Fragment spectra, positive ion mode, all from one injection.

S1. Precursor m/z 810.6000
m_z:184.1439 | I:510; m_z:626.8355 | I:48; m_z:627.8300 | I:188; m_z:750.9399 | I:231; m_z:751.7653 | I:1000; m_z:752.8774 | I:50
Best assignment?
Tentative composition C46H85NO8P+. Much of the strong signal is not assigned to this ion. Retention time: 56.7 min.

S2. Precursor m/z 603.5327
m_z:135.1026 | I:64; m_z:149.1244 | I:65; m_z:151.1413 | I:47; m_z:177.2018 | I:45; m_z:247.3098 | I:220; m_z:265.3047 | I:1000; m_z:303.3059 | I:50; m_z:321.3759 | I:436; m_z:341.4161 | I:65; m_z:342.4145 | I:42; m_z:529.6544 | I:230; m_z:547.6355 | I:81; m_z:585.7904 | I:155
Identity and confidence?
Ion formula C39H71O4+; adduct and structure open. A better scan would help confirm this. Much of the strong signal is not assigned to this ion. Retention time: 56.9 min.

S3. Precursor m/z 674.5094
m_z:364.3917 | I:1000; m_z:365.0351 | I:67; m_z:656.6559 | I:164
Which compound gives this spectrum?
Tentative composition C37H73NO7P+. Estimated probability 0.54. Retention time: 56.5 min.
Annotated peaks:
m/z 364.3917 C25H50N+

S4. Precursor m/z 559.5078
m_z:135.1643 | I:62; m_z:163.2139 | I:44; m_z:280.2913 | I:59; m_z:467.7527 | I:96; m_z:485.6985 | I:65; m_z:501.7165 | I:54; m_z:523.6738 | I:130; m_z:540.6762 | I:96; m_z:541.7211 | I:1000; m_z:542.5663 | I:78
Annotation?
Ion formula C37H67O3+; adduct and structure open. This ion alone may not settle the call. Much of the strong signal is not assigned to this ion. Retention time: 56.6 min.

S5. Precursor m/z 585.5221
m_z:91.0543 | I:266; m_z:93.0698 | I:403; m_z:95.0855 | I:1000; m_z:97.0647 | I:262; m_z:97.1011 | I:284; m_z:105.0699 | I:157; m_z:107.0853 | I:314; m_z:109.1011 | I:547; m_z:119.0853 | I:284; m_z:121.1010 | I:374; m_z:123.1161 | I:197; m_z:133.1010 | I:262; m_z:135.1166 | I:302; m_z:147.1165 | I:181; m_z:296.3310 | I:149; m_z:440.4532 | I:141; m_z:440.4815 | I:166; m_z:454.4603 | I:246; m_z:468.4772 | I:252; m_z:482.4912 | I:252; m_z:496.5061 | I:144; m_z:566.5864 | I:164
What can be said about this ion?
Tentative composition C39H69O3+. Retention time: 57.0 min.
Annotated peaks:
m/z 91.0543 C7H7+
m/z 93.0698 C7H9+
m/z 95.0855 C7H11+
m/z 97.0647 C6H9O+
m/z 97.1011 C7H13+
m/z 105.0699 C8H9+
m/z 107.0853 C8H11+
m/z 109.1011 C8H13+
m/z 119.0853 C9H11+
m/z 121.1010 C9H13+
m/z 123.1161 C9H15+
m/z 133.1010 C10H13+
m/z 135.1166 C10H15+
m/z 147.1165 C11H15+

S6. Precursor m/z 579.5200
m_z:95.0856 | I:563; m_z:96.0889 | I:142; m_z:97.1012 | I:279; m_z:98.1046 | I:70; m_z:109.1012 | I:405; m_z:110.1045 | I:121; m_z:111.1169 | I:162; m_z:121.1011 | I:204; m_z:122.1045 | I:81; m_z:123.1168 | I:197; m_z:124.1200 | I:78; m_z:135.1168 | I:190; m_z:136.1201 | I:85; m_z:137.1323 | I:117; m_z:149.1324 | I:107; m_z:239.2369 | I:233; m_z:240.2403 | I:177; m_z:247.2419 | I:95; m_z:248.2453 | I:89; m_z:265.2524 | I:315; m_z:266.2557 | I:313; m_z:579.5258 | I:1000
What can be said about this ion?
Fragments with one fitting formula: 149.1324 C11H17+, 137.1323 C10H17+, 135.1168 C10H15+, 123.1168 C9H15+, 121.1011 C9H13+, 111.1169 C8H15+, 109.1012 C8H13+, 97.1012 C7H13+, 95.0856 C7H11+. Retention time: 56.9 min.

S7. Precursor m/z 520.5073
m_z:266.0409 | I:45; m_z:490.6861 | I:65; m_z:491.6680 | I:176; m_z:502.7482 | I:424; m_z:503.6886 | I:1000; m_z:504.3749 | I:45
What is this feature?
Ion formula C34H66NO2+; adduct and structure open. A better scan would help confirm this. Much of the strong signal is not assigned to this ion. Retention time: 56.6 min.

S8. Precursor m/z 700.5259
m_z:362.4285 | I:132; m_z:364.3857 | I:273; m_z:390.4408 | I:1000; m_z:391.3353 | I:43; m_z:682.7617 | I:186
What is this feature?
Tentative composition C39H75NO7P+. Retention time: 56.4 min.

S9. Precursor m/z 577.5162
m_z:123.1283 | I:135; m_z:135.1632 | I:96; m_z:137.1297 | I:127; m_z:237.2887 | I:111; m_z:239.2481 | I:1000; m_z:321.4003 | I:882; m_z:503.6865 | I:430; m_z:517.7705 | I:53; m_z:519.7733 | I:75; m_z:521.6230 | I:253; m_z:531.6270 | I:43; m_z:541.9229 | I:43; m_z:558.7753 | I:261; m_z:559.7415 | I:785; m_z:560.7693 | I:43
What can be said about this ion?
Ion formula C37H69O4+; adduct and structure open. A better scan would help confirm this. Retention time: 56.6 min.

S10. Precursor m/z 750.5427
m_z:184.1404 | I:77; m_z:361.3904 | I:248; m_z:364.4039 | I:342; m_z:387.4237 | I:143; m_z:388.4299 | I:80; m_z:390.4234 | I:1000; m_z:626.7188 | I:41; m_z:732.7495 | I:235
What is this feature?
Ion formula C43H77NO7P+; adduct and structure open. A better scan would help confirm this. Estimated probability 0.93. Retention time: 56.4 min.

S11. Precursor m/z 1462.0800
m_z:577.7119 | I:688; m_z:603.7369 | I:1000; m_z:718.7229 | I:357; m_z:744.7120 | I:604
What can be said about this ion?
Tentative composition C78H156N2NaO16P2+. This ion alone may not settle the call. Much of the strong signal is not assigned to this ion. Retention time: 57.0 min.

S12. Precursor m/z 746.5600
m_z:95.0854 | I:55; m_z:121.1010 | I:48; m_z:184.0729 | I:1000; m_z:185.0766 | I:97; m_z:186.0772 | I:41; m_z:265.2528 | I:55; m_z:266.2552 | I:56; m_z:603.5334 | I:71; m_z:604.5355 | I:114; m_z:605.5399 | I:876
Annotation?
Precursor loses C2H8NO4P to 605.5399. Fragments with one fitting formula: 95.0854 C7H11+. Retention time: 57.1 min.

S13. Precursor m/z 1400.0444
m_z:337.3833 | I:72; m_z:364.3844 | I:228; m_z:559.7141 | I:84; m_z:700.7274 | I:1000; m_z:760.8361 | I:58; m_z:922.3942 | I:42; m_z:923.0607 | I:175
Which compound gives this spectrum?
Tentative composition C78H149N2O14P2+. This ion alone may not settle the call. Much of the strong signal is not assigned to this ion. Retention time: 56.6 min.

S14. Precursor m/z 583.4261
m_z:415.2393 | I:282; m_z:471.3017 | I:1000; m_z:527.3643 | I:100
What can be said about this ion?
Ion C37H60O3P+, likely [M+H]+ of C37H59O3P; structure open. Estimated probability 0.83. Retention time: 56.7 min.
Annotated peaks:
m/z 415.2393 C25H36O3P+ (C12H24 lost)
m/z 471.3017 C29H44O3P+ (C8H16 lost)
m/z 527.3643 C33H52O3P+ (C4H8 lost)
Ranked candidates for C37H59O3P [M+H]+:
CCCCC(CC)COP1Oc2c(cc(C(C)(C)C)cc2C(C)(C)C)Cc2cc(C(C)(C)C)cc(C(C)(C)C)c2O1 0.09
CCCCCCCCOP1Oc2c(cc(C(C)(C)C)cc2C(C)(C)C)Cc2cc(C(C)(C)C)cc(C(C)(C)C)c2O1 0.09
CCCCCCCCOc1c(C(C)(C)C)cc(C(C)(C)C)c2c1Cc1cc(C(C)(C)C)cc(C(C)(C)C)c1OPO2 0.03
none of these 0.79

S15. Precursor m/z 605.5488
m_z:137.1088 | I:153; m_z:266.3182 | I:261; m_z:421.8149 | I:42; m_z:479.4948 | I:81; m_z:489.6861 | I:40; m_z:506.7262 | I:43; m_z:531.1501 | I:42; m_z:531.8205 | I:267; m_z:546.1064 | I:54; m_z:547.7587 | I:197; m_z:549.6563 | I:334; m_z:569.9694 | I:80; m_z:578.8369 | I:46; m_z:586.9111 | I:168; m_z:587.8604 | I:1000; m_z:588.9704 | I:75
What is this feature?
Ion formula C39H73O4+; adduct and structure open. A better scan would help confirm this. Retention time: 56.6 min.

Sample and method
Species: Homo sapiens
Mass spectrometer: LTQ Orbitrap Velos
Material: primary human airway epithelial cells
Method: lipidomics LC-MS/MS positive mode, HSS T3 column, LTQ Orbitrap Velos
Treatment: mock infection
Time: 24 h
Title: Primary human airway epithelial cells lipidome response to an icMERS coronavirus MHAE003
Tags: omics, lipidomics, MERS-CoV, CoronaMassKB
